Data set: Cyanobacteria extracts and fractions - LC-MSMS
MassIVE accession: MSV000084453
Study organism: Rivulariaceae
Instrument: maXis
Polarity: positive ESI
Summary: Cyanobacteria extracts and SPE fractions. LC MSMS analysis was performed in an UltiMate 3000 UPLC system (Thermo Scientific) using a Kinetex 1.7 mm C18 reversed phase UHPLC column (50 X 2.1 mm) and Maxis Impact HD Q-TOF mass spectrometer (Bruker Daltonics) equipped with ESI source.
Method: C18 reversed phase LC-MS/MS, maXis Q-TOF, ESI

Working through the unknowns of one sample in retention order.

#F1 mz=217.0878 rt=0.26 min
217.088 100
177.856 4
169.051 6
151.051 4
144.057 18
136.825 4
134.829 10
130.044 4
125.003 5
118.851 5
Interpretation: Ion C13H13O3+, likely [M+H]+ of C13H12O3; structure open.

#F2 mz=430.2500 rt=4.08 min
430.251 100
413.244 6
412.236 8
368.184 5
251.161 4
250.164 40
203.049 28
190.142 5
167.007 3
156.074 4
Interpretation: Neutral losses: H2O to 412.236. Tentative formulas, best first: C25H33N3NaO2+ (100% of fragment height). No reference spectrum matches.

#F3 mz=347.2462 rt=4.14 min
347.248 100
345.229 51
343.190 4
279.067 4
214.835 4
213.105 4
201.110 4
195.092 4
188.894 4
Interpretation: Tentative formulas, best first: C18H35O6+ (34% of fragment height). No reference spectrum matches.

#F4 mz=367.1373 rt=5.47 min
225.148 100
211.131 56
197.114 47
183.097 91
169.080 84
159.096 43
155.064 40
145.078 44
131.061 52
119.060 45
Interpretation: Formula: undetermined. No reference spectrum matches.

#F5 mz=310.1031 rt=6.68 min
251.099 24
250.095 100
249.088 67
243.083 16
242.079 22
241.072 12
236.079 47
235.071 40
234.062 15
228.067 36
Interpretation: Reads as metal adduct ion. Estimated probability 0.64.

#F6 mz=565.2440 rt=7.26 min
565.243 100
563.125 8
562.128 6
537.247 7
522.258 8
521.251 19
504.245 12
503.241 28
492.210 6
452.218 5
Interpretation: Neutral losses: CO to 537.247, CO2 to 521.251. Formula: undetermined. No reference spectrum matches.
